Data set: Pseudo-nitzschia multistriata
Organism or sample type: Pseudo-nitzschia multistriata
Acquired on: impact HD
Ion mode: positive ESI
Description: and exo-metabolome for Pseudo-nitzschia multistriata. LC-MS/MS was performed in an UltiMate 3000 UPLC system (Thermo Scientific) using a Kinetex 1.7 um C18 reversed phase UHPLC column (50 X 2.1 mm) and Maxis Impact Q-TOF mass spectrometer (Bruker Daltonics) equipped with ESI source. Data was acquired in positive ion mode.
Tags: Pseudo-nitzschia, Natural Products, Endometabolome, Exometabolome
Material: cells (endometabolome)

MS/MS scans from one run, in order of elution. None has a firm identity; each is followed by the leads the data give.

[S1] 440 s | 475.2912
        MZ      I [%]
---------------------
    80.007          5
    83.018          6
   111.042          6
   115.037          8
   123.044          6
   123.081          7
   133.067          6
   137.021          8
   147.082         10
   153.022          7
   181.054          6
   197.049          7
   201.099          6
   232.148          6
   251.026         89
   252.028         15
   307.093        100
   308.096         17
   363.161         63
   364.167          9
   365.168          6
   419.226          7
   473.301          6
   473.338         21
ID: Low-mass fragments fit 123.081 C8H11O+, 123.044 C7H7O2+. Formula: undetermined. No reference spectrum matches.

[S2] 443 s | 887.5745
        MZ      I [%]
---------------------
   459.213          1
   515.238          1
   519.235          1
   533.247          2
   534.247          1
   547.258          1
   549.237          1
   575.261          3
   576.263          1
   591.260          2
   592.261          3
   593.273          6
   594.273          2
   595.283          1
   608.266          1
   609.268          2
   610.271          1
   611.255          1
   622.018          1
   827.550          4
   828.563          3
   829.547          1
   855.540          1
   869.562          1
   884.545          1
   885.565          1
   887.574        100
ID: Neutral losses: H2O to 869.562, C2H4O2 to 827.550. Formula: undetermined. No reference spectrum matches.

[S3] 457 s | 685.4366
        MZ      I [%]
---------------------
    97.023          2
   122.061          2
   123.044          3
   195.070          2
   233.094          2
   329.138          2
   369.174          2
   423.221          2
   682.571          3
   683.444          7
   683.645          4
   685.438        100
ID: Tentative composition C42H63NaO4P+. This ion alone may not settle the call.

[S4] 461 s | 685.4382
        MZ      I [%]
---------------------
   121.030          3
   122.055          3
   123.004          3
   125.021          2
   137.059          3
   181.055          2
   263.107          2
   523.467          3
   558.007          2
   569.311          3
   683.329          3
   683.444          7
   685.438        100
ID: Tentative composition C42H63NaO4P+. This ion alone may not settle the call.

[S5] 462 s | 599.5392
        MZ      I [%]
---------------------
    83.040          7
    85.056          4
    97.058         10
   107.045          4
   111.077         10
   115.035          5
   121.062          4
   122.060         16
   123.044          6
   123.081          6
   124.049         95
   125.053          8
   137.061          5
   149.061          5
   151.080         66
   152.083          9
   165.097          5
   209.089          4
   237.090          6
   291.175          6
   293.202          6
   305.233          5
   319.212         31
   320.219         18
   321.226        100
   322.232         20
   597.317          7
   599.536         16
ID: Low-mass fragments fit 123.081 C8H11O+, 123.044 C7H7O2+, 122.060 C7H8NO+. Formula: undetermined. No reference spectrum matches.

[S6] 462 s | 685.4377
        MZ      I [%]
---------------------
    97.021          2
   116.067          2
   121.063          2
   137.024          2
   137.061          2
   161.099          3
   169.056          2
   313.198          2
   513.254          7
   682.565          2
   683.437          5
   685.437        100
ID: Ion formula C42H63NaO4P+; adduct and structure open. This ion alone may not settle the call.

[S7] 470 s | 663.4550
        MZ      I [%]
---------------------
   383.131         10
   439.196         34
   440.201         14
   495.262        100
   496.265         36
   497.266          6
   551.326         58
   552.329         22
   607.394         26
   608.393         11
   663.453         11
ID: Ion formula C42H64O4P+; adduct and structure open. A better scan would help confirm this.

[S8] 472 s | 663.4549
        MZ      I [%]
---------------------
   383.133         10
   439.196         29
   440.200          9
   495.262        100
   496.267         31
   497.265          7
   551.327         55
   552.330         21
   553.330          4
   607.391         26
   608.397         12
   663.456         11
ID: Ion formula C42H64O4P+; adduct and structure open. A better scan would help confirm this.
